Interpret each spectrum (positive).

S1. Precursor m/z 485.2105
403.885 9
400.962 8
354.990 10
351.858 8
341.295 9
323.219 9
294.940 7
264.845 8
255.100 20
254.097 60
245.109 8
224.900 7
206.876 9
203.063 9 C5H12N2NaO5+
194.081 21
182.110 10
172.097 100 C8H14NO3+
127.984 10
Annotation: Tentative composition C20H34N2NaO10+. A better scan would help confirm this. It comes off at 173 s.

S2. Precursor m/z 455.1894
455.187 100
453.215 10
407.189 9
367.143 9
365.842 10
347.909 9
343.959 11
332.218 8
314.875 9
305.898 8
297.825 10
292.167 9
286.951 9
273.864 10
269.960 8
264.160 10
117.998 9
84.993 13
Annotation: Ion formula C20H32NaO10+; adduct and structure open. Another ion of the same compound would help confirm this. It comes off at 280 s.

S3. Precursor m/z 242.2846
242.285 86 precursor
187.227 6
186.221 47 C12H28N+ loss of C4H8
185.209 8
184.207 34 C12H26N+ loss of C4H10
143.162 11
142.160 100 C9H20N+
131.161 4
130.162 10
128.144 10 C8H18N+
100.112 53 C6H14N+
Annotation: Tentatively Tetrabutylammonium, CCCC[N+](CCCC)(CCCC)CCCC (C16H36N, [M]+). It comes off at 289 s.
Ranked candidates for C16H36N [M]+: Tetrabutylammonium, CCCC[N+](CCCC)(CCCC)CCCC 53%; not listed 47%

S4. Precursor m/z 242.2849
242.284 57 precursor
186.221 37 C12H28N+ loss of C4H8
185.211 4
184.206 26 C12H26N+ loss of C4H10
143.161 10
142.159 100 C9H20N+
130.160 11 C8H20N+
119.967 5
100.113 24 C6H14N+
Annotation: Tentatively Tetrabutylammonium, CCCC[N+](CCCC)(CCCC)CCCC (C16H36N, [M]+). Likely class: Organonitrogen compounds. It comes off at 291 s.
Ranked candidates for C16H36N [M]+: Tetrabutylammonium, CCCC[N+](CCCC)(CCCC)CCCC 53%; not listed 47%

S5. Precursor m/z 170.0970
170.098 56 precursor
168.086 12
168.021 10
153.069 15 C12H9+ loss of NH3
152.060 21
151.051 9
145.069 10
143.069 9
141.075 12
131.932 14
130.073 15
128.066 10
117.069 9 C9H9+ loss of C3H3N
105.030 9
97.967 12
94.057 14
93.057 100
92.049 24 C6H6N+ loss of C6H6
Annotation: Tentative composition C12H12N+. A better scan would help confirm this. It comes off at 366 s.

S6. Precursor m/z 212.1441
212.144 46 precursor
170.097 20 C12H12N+ loss of C3H6
169.090 27
168.082 11 C12H10N+ loss of C3H8
152.061 6
135.105 10
121.084 11
120.081 100 C8H10N+ loss of C7H8
93.057 10
92.050 5 C6H6N+
Annotation: Tentatively N-phenyl-4-propan-2-ylaniline, CC(C)c1ccc(Nc2ccccc2)cc1 (C15H17N, [M+H]+). It comes off at 430 s.
Ranked candidates for C15H17N [M+H]+: N-phenyl-4-propan-2-ylaniline, CC(C)c1ccc(Nc2ccccc2)cc1 67%; not listed 33%

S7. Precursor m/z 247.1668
245.100 9
228.126 8
189.117 14
175.004 9
165.120 13
163.112 9
155.070 9
149.086 18
148.087 16 C8H10N3+ loss of C4H9N3
143.067 13
136.117 10
130.089 9
125.089 11
124.087 100 C6H10N3+
108.065 11
107.062 30 C6H7N2+
97.066 9
87.043 10
Annotation: Tentative composition C12H19N6+. A better scan would help confirm this. It comes off at 433 s.

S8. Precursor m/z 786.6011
786.599 13 precursor
784.583 7
770.929 6
668.506 5
605.529 6
604.536 10
603.535 31 C39H71O4+
599.500 6
352.282 5 C21H38NO3+
346.135 6
343.027 6
311.052 5
267.271 8 C18H35O+
207.998 6
185.077 8
184.074 100
148.984 5
146.980 5
Annotation: Tentative composition C44H85NO8P+. It comes off at 439 s.

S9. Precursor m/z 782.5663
782.569 20 precursor
724.496 9 C40H71NO8P+ loss of C4H10
723.500 16 C41H72O8P+ loss of C3H9N
599.501 22
597.266 9
578.509 10
507.162 8
417.333 9
392.902 8
387.302 7
266.255 7
208.023 7
207.996 9
184.074 100
163.148 8 C12H19+
146.982 34
132.991 10
120.964 7
Annotation: Likely the lipid PC 36:4 (C44H80NO8P, [M+H]+). It comes off at 442 s.

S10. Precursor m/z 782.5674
782.562 19 precursor
725.493 5
723.478 13
600.506 5
599.492 6
578.635 5
578.512 6
577.517 18
575.494 5
359.873 4
208.000 5 C5H7NO6P+
184.074 100 C5H15NO4P+
184.007 4
166.099 4
146.984 20 C4H4O4P+
95.086 4 C7H11+
87.043 6 C4H7O2+
86.099 5
Annotation: A weak lead: PC 36:4, C44H80NO8P, [M+H]+. It comes off at 458 s.

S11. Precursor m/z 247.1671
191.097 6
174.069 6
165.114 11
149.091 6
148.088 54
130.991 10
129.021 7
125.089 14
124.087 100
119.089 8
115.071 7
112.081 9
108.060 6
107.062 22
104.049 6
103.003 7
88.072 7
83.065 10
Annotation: Tentative composition C16H23O2+. A better scan would help confirm this. It comes off at 466 s.

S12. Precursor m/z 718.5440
579.536 5 C37H71O4+
578.522 27 C33H73NO4P+
577.518 46 C37H69O4+
575.518 5 C34H72O4P+
340.292 8
339.291 10 C21H39O3+
282.282 7 C18H36NO+
268.114 6
265.244 7
252.138 5
239.242 6
185.074 8
184.074 100 C5H15NO4P+
135.125 5
109.102 6 C8H13+
86.097 7 C5H12N+
85.103 5 C6H13+
81.071 5 C6H9+
Annotation: Tentative composition C39H77NO8P+. Likely class: Glycerophospholipids. It comes off at 481 s.

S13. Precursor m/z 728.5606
669.502 11
668.499 18 C38H71NO6P+ loss of C3H8O
666.475 11
545.513 12
544.504 22
390.277 12
341.288 8 C24H37O+
339.291 24 C21H39O3+
338.275 9
337.275 28 C21H37O3+
307.297 8 C21H39O+
186.111 8 C9H16NO3+
184.074 100
146.981 18
109.102 10 C8H13+
95.082 12
94.071 9
86.098 14 C5H12N+
Annotation: Tentative composition C41H79NO7P+. A better scan would help confirm this. It comes off at 483 s.

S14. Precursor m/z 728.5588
726.551 14
671.508 12 C38H72O7P+ loss of C3H7N
669.500 27
668.490 85
587.524 13
545.506 15
544.505 32
543.500 10
542.486 13
522.514 12
392.289 15 C20H43NO4P+
339.290 30 C21H39O3+
338.275 18
337.275 62 C21H37O3+
308.288 12
184.073 100 C5H15NO4P+
146.983 38 C4H4O4P+
121.102 10 C9H13+
Annotation: Tentative composition C41H79NO7P+. It comes off at 488 s.

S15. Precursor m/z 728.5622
728.572 22
670.504 21
668.493 50
666.487 18 C38H69NO6P+ loss of C3H10O
545.511 32
544.504 70
542.491 27 C36H64NO2+
339.288 43 C21H39O3+
338.276 28
337.274 91 C21H37O3+
307.300 17 C21H39O+
294.321 17
184.074 100
149.130 18
146.981 49
109.101 29 C8H13+
93.071 22 C7H9+
86.098 33 C5H12N+
Annotation: Tentative composition C41H79NO7P+. It comes off at 491 s.

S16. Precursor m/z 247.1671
189.117 7
174.077 5 C8H8N5+ loss of C4H11N
166.115 6
165.115 14 C8H13N4+ loss of C4H6N2
150.049 4
148.087 36 C8H10N3+ loss of C4H9N3
147.964 5
132.051 5
130.095 7
125.939 5
125.093 13
124.087 100 C6H10N3+
121.077 5 C7H9N2+
107.061 18 C6H7N2+
105.055 5
101.059 9
100.973 5
83.061 8 C4H7N2+
Annotation: Tentative composition C12H19N6+. It comes off at 496 s.

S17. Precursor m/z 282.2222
282.222 88 precursor
211.135 16
210.128 11 C15H16N+ loss of C5H12
135.100 11
134.097 100 C9H12N+
106.065 4 C7H8N+
Annotation: Tentatively N-phenyl-4-(2,4,4-trimethylpentan-2-yl)aniline, CC(C)(C)CC(C)(C)c1ccc(Nc2ccccc2)cc1 (C20H27N, [M+H]+). It comes off at 510 s.
Ranked candidates for C20H27N [M+H]+: N-phenyl-4-(2,4,4-trimethylpentan-2-yl)aniline, CC(C)(C)CC(C)(C)c1ccc(Nc2ccccc2)cc1 58%; DBDPA, CC(C)(C)c1ccc(Nc2ccc(C(C)(C)C)cc2)cc1 10%; 4-(2-methylheptan-2-yl)-N-phenylaniline, CCCCCC(C)(C)c1ccc(Nc2ccccc2)cc1 6%; not listed 26%

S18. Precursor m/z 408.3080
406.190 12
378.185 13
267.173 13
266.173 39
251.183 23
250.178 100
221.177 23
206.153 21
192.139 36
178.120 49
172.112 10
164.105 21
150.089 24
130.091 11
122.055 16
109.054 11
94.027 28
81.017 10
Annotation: Formula candidates: C24H42NO4+ (75% of fragment height). It comes off at 513 s.

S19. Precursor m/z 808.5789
808.579 72 precursor
806.562 17
751.509 7
750.513 19
749.508 59 C41H75NaO8P+ loss of C3H9N
748.498 8
747.492 9
626.517 21
625.515 43
624.501 8
623.501 17
604.537 8
603.535 19
467.252 6 C23H41NaO6P+
265.253 6
207.998 7 C3H8NNaO6P+
184.075 12
146.982 100 C2H5NaO4P+
Annotation: Ion formula C44H84NNaO8P+; adduct and structure open. Likely class: Glycerophospholipids. It comes off at 515 s.

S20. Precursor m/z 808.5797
808.581 82 precursor
806.561 26
750.507 22 C40H74NNaO8P+ loss of C4H10
749.508 46 C41H75NaO8P+ loss of C3H9N
748.490 10
747.489 15
627.522 5
626.520 20
625.512 62
624.500 10
623.497 15
604.535 12
603.532 23
601.514 11
467.249 11
207.997 9
184.074 20
146.982 100 C2H5NaO4P+
Annotation: Tentative composition C44H84NNaO8P+. It comes off at 517 s.

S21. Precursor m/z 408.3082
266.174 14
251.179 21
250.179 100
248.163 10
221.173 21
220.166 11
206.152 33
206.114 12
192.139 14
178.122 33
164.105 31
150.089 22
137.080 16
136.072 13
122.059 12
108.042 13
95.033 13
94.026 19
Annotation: Formula candidates: C24H42NO4+ (91% of fragment height). It comes off at 518 s.

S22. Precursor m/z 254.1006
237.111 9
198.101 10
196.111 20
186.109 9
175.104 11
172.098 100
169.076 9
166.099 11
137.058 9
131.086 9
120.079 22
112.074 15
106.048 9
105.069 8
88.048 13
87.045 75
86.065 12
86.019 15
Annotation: Small ions: 87.045 C4H7O2+. Formula candidates: C12H16NO5+ (55% of fragment height). It comes off at 522 s.

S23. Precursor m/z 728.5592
728.563 11 precursor
726.533 11
669.501 11
668.497 15 C38H71NO6P+ loss of C3H8O
588.541 12
587.532 13
586.523 16 C38H68NO3+
585.521 23
545.505 13
544.509 14 C36H66NO2+
392.294 15
339.292 16 C21H39O3+
338.279 17
337.274 66 C21H37O3+
330.279 15 C22H36NO+
245.226 12 C18H29+
184.074 100
146.982 13
Annotation: Tentative composition C41H79NO7P+. It comes off at 522 s.

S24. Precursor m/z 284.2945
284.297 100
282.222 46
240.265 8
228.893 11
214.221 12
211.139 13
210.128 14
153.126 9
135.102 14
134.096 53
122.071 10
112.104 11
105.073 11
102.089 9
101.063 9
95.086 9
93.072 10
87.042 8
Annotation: Tentative composition C18H38NO+. It comes off at 526 s.

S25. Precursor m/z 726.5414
724.528 18
723.506 17
668.511 31
589.520 17 C38H69O4+
587.536 27
586.530 23 C35H73NO3P+
585.521 79 C39H69O3+
544.509 32 C36H66NO2+
393.284 19
392.295 28
339.285 20
337.273 100 C21H37O3+
307.297 25 C21H39O+
184.075 32
164.006 22
146.982 24
123.114 20
97.101 18 C7H13+
Annotation: Tentative composition C41H77NO7P+. It comes off at 535 s.

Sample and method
Acquired on: maXis
Method: C18 reversed phase, positive mode, LC-MS/MS, maXis Impact
Run type: blank
Project: Swab background analysis of catchall buccal swabs
